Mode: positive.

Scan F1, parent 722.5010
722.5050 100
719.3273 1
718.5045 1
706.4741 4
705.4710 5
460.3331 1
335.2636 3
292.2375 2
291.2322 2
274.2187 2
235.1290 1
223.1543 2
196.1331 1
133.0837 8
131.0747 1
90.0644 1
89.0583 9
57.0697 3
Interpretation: Tentative composition C37H72NO12+. RT 2.5 min.
Peak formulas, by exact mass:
- 57.0697 C4H9+
- 89.0583 C4H9O2+
- 196.1331 C11H18NO2+
- 223.1543 C10H23O5+
- 291.2322 C19H31O2+
- 705.4710 C37H69O12+ (loss of NH3)
- 706.4741 C36H68NO12+ (loss of CH4)
- 722.5050 C37H72NO12+ (precursor)

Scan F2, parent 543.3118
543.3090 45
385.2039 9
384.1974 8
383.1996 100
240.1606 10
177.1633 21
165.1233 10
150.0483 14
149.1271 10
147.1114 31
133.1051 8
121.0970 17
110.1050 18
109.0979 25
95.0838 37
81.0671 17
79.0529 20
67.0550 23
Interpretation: Low-mass fragments fit 147.1114 C6H15N2O2+, 67.0550 C5H7+. No formula scored well. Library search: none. RT 2.2 min.

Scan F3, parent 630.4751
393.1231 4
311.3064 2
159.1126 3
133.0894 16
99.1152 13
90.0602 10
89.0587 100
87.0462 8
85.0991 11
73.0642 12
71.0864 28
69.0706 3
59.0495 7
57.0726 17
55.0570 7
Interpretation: Tentatively CCCCCCCCCCCOCCOCCOCCOCCOCCOCCOCCOCCOCCOCCO or a related isomer (C31H64O11, [M+NH4]+). Likely class: Organooxygen compounds. RT 2.5 min.
Peak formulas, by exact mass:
- 59.0495 C3H7O+
- 71.0864 C5H11+
- 73.0642 C4H9O+
- 89.0587 C4H9O2+
- 99.1152 C7H15+
Candidates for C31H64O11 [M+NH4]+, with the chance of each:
- CCCCCCCCCCCOCCOCCOCCOCCOCCOCCOCCOCCOCCOCCO: 0.58
- something else: 0.42

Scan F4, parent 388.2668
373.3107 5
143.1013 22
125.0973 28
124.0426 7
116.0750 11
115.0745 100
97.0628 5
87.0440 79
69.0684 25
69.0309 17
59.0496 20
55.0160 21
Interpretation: Low-mass fragments fit 125.0973 C8H13O+, 87.0440 C4H7O2+, 69.0684 C5H9+, 59.0496 C3H7O+. No formula scored well. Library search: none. RT 2.7 min.

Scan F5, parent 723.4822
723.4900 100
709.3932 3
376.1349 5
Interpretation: Tentative composition C35H72NaO13+. This ion alone may not settle the call. RT 2.4 min.

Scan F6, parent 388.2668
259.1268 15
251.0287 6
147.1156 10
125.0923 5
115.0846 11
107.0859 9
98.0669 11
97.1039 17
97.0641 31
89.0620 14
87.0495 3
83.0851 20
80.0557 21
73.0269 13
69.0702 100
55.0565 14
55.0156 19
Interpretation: Low-mass fragments fit 115.0846 C5H11N2O+, 107.0859 C8H11+, 83.0851 C6H11+, 73.0269 C3H5O2+, 69.0702 C5H9+. No formula scored well. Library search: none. RT 2.7 min.

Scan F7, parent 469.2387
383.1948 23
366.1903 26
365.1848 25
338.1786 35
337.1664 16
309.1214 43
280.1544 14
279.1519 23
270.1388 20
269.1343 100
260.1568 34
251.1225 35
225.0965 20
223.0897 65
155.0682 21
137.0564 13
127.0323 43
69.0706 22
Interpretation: Low-mass fragments fit 69.0706 C5H9+. No formula scored well. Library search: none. RT 2.2 min.

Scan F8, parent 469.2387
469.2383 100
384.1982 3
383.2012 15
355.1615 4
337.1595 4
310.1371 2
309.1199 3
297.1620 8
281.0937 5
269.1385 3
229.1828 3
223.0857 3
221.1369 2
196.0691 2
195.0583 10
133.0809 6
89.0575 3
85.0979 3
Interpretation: Tentative composition C22H38NaO9+. The call may need more than this one scan. RT 2.2 min.

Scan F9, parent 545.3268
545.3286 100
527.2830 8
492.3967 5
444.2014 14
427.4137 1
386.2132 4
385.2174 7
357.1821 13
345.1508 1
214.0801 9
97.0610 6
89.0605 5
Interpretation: Tentative composition C26H50NaO10+. This ion alone may not settle the call. RT 2.3 min.

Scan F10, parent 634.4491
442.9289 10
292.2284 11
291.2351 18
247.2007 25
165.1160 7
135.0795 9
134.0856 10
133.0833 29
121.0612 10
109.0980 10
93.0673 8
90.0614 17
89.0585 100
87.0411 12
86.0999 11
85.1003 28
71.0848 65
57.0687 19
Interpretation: [M+NH4]+ of C33H60O10, probably Nonoxynol-9, CCCCCCCCCc1ccc(OCCOCCOCCOCCOCCOCCOCCOCCOCCO)cc1. Likely class: Phenol ethers. This scan alone may not settle the call. RT 2.5 min.
Peak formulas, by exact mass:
- 57.0687 C4H9+
- 71.0848 C5H11+
- 85.1003 C6H13+
- 89.0585 C4H9O2+
- 135.0795 C9H11O+
- 292.2284 C18H30NO2+
Candidates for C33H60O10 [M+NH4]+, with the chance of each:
- Nonoxynol-9, CCCCCCCCCc1ccc(OCCOCCOCCOCCOCCOCCOCCOCCOCCO)cc1: 0.81
- something else: 0.19

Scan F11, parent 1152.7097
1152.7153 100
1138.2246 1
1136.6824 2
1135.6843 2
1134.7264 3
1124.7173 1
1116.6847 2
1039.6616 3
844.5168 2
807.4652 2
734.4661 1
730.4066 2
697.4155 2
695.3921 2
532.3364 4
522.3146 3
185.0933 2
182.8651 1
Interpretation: Neutral losses: NH3 to 1135.6843, CO to 1124.7173, 2 H2O to 1116.6847. No formula scored well. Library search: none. RT 2.7 min.

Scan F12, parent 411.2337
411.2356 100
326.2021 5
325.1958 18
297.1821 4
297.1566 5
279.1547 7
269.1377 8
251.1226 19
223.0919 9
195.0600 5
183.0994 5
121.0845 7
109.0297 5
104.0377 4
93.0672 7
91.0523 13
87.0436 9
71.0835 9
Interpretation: Low-mass fragments fit 121.0845 C5H13O3+, 87.0436 C4H7O2+. No formula scored well. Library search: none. RT 2.4 min.

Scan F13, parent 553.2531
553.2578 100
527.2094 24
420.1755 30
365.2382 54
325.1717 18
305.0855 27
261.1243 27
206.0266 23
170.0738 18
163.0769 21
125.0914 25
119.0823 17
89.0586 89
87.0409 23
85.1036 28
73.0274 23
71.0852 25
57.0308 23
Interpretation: Low-mass fragments fit 89.0586 C4H9O2+, 73.0274 C3H5O2+, 71.0852 C5H11+. Often a marker: 89.0586 (polyethylene glycol unit); isomers are possible. No formula scored well. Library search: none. RT 2.8 min.

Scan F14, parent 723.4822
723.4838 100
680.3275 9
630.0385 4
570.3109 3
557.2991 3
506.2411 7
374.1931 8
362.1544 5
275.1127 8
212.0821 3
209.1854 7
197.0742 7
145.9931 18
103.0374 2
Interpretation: Ion formula C35H72NaO13+; adduct and structure open. This ion alone may not settle the call. RT 2.4 min.

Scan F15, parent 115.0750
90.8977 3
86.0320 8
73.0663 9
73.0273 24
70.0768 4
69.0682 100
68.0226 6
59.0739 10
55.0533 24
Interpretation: C6H11O2+; most likely C6H10O2 as [M+H]+. No structure assigned. Likely class: Lactones. RT 2.2 min.
Peak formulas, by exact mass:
- 55.0533 C4H7+ (loss of C2H4O2)
- 69.0682 C5H9+ (loss of CH2O2)
- 73.0273 C3H5O2+ (loss of C3H6)
Candidates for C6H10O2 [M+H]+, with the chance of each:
- Caprolactone, O=C1CCCCCO1: 0.38
- 5-Hexanolide, CC1CCCC(=O)O1: 0.07
- Gamma-Caprolactone, CCC1CCC(=O)O1: 0.05
- something else: 0.50

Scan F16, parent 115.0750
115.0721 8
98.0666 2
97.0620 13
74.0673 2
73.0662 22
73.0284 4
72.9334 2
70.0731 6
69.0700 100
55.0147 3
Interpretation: C6H11O2+; most likely C6H10O2 as [M+H]+. No structure assigned. Likely class: Lactones. This scan alone may not settle the call. RT 2.2 min.
Peak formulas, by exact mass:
- 69.0700 C5H9+ (loss of CH2O2)
- 73.0284 C3H5O2+ (loss of C3H6)
Candidates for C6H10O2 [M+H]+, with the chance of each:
- Caprolactone, O=C1CCCCCO1: 0.34
- 5-Hexanolide, CC1CCCC(=O)O1: 0.06
- Gamma-Caprolactone, CCC1CCC(=O)O1: 0.05
- something else: 0.55

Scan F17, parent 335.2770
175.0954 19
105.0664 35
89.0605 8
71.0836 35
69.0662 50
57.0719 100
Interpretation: Tentative composition C18H39O5+. This scan alone may not settle the call. Much of the strong signal is not assigned to this ion. RT 2.4 min.

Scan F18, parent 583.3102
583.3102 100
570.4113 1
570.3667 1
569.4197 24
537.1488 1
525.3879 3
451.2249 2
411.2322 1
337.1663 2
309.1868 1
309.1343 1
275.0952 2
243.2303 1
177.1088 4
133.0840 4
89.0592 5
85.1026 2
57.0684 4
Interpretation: Tentative composition C30H47O11+. This scan alone may not settle the call. RT 2.5 min.

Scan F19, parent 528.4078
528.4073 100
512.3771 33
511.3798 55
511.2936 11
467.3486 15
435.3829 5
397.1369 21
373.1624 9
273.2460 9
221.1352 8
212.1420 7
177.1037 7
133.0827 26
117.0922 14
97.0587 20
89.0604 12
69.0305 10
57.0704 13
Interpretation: Tentative composition C26H58NO9+. RT 2.4 min.
Peak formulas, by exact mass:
- 57.0704 C4H9+
- 89.0604 C4H9O2+
- 117.0922 C6H13O2+
- 212.1420 C15H18N+
- 511.3798 C26H55O9+ (loss of NH3)
- 512.3771 C25H54NO9+ (loss of CH4)
- 528.4073 C26H58NO9+ (precursor)

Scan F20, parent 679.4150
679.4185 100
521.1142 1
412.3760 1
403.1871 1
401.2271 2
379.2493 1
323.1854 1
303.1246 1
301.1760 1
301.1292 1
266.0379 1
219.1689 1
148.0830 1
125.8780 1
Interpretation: Tentatively CC(C)(C)c1cc(CCC(=O)OCC(CO)(CO)COC(=O)CCc2cc(C(C)(C)C)c(O)c(C(C)(C)C)c2)cc(C(C)(C)C)c1O (C39H60O8, [M+Na]+). Likely class: Benzene and substituted derivatives. This ion alone may not settle the call. RT 2.8 min.
Peak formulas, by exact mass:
- 301.1292 C14H21O7+
- 303.1246 C17H19O5+
- 323.1854 C18H27O5+
- 379.2493 C22H35O5+
- 403.1871 C24H28NaO4+
- 679.4185 C39H60NaO8+ (precursor)

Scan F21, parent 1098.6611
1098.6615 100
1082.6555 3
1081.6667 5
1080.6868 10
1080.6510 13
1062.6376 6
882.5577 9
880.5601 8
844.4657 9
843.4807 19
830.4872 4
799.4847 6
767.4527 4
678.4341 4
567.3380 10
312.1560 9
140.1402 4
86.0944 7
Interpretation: Neutral losses: H2O to 1080.6510, 2 H2O to 1062.6376. No formula scored well. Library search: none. RT 2.5 min.

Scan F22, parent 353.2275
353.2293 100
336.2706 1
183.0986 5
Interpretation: Tentative composition C18H34NaO5+. This ion alone may not settle the call. RT 2.4 min.
Peak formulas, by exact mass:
- 183.0986 C8H16NaO3+ (loss of C10H18O2)
- 353.2293 C18H34NaO5+ (precursor)

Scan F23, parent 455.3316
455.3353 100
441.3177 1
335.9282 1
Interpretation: Tentative composition C24H48NaO6+. This scan alone may not settle the call. RT 2.9 min.
Peak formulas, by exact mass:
- 441.3177 C23H46NaO6+ (loss of CH2)
- 455.3353 C24H48NaO6+ (precursor)

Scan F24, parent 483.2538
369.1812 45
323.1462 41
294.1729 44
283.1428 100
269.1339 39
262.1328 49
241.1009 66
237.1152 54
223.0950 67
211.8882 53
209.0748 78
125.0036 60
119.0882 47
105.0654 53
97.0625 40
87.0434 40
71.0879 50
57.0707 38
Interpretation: Low-mass fragments fit 87.0434 C4H7O2+, 57.0707 C4H9+. No formula scored well. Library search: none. RT 2.3 min.

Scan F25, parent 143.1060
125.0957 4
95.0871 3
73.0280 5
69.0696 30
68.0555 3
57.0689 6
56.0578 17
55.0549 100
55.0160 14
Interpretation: Tentatively CCCC1CCCC(=O)O1 (C8H14O2, [M+H]+). Likely class: Lactones. RT 2.3 min.
Peak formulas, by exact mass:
- 55.0549 C4H7+ (loss of C4H8O2)
- 57.0689 C4H9+ (loss of C4H6O2)
- 69.0696 C5H9+ (loss of C3H6O2)
- 73.0280 C3H5O2+ (loss of C5H10)
- 125.0957 C8H13O+ (loss of H2O)
Candidates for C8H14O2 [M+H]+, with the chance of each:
- CCCC1CCCC(=O)O1: 0.59
- something else: 0.41

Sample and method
Organism: Antarctic bacteria
Instrument: Agilent QTOF
Preparation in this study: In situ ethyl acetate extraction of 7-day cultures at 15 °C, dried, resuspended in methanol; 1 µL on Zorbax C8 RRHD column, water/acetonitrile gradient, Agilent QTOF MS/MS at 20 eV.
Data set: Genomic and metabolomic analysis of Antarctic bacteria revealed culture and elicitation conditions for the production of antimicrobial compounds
